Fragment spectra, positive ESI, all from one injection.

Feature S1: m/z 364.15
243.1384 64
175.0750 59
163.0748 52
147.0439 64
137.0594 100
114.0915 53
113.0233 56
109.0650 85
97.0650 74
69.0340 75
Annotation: Small ions: 109.0650 C7H9O+, 97.0650 C6H9O+, 69.0340 C4H5O+. Observed at 2.9 min.

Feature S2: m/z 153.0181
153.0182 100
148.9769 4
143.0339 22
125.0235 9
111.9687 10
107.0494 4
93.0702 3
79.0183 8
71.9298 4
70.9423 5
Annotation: Small ions: 125.0235 C6H5O3+, 79.0183 C5H3O+. Observed at 3.0 min.

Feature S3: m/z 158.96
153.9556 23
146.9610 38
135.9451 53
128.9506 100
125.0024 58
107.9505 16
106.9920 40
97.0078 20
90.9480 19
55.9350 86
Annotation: Reads as inorganic or metal-containing ion. (p = 0.80). Observed at 2.9 min.

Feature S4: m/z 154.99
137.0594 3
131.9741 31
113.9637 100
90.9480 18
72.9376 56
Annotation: Reads as inorganic or metal-containing ion. (p = 0.80). Observed at 2.9 min.

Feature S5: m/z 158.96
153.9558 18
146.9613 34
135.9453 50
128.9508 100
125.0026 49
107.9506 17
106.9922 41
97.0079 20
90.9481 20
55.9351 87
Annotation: Reads as inorganic or metal-containing ion. (p = 0.80). Observed at 3.0 min.

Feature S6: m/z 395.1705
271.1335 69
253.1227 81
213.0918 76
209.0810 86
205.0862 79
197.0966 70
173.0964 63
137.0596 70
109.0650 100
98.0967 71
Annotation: Small ions: 109.0650 C7H9O+, 98.0967 C6H12N+. Observed at 3.0 min.

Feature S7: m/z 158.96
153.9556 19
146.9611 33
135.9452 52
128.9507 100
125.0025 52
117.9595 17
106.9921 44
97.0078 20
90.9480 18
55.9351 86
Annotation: Reads as inorganic or metal-containing ion. (p = 0.80). Observed at 3.0 min.

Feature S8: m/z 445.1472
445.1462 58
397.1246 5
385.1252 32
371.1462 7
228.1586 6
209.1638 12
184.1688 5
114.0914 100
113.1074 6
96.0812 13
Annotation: Small ions: 114.0914 C6H12NO+, 113.1074 C6H13N2+, 96.0812 C6H10N+. Observed at 3.0 min.

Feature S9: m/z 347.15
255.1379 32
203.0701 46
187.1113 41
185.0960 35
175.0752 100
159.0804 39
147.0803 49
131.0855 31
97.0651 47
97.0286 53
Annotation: Small ions: 131.0855 C10H11+, 97.0651 C6H9O+, 97.0286 C5H5O2+. Observed at 3.0 min.

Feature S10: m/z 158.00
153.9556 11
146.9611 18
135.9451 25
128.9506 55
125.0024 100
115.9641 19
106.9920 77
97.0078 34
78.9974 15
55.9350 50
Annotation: Reads as inorganic or metal-containing ion. (p = 0.80). Observed at 2.9 min.

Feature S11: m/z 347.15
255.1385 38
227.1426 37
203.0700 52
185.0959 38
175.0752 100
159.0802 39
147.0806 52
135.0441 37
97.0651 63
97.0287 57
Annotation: Small ions: 97.0651 C6H9O+, 97.0287 C5H5O2+. Observed at 3.0 min.

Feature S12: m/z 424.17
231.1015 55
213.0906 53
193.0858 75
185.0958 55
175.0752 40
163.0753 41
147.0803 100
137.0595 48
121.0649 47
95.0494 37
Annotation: Small ions: 121.0649 C8H9O+, 95.0494 C6H7O+. Observed at 2.9 min.

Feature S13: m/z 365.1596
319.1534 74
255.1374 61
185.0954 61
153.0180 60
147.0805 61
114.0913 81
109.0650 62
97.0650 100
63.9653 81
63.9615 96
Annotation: Small ions: 114.0913 C6H12NO+, 109.0650 C7H9O+, 97.0650 C6H9O+. Observed at 3.0 min.

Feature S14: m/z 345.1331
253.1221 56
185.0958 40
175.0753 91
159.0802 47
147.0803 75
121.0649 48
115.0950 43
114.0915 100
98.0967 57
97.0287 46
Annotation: Small ions: 121.0649 C8H9O+, 114.0915 C6H12NO+, 98.0967 C6H12N+. Observed at 3.0 min.

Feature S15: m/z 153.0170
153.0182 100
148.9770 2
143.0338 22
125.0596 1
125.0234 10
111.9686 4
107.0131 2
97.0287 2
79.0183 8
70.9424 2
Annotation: Small ions: 125.0234 C6H5O3+, 97.0287 C5H5O2+, 79.0183 C5H3O+. Observed at 3.0 min.

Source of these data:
Organism: Euphorbiaceae
Mass spectrometer: Q-Exactive Plus
Study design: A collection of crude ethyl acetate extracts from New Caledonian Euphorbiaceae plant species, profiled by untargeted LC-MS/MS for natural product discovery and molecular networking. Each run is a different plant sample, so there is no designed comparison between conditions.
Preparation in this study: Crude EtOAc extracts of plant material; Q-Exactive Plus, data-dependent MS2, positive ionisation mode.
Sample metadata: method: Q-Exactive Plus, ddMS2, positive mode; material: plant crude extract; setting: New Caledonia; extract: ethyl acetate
Dataset: New Caledonian Euphorbiaceae part1
